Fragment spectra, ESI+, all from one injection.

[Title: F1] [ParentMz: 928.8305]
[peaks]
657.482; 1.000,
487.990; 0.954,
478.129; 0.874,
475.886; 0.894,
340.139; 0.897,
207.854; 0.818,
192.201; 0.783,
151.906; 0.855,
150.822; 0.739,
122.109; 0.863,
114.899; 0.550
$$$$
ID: Tentative composition C59H110NO6+. Much of the strong signal is not assigned to this ion. RT = 460 s Energy setting: 35.

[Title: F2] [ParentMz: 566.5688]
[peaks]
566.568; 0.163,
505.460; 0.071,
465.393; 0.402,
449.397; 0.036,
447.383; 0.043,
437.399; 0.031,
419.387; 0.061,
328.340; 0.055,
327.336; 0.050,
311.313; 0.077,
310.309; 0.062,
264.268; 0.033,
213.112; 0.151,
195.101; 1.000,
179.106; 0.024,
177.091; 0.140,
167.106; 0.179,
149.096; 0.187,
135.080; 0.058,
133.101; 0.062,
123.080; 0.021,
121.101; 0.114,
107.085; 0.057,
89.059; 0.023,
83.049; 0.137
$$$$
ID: Composition C36H73N2O2+; not identified further. The selected precursor is its M+1 isotope peak. The spectrum may be mixed. RT = 466 s Energy setting: 35.

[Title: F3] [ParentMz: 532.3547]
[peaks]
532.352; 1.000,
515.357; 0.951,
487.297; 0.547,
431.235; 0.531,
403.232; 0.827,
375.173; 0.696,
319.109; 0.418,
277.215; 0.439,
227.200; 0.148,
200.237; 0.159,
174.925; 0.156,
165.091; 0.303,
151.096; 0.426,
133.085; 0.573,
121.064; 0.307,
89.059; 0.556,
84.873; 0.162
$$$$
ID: Losses from the precursor: C2H7N to 487.297. Low-mass fragments fit 165.091 C10H13O2+, 151.096 C6H15O4+, 121.064 C8H9O+, 89.059 C4H9O2+. Possible markers: 89.059 (polyethylene glycol unit). The spectrum may be mixed. RT = 460 s Energy setting: 35.

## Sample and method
Organism: Homo sapiens
Mass spectrometer: Obitrap ID-X Tribrid
Study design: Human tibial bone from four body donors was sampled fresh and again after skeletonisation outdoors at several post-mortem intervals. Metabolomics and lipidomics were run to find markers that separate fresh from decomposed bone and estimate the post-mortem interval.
Material: tibial bone
Decomposition stage: Skeletonised
Clinical group: deceased body donor
Time: 219 days post-mortem
Method: reversed-phase C18, positive ESI, lipidomics
Data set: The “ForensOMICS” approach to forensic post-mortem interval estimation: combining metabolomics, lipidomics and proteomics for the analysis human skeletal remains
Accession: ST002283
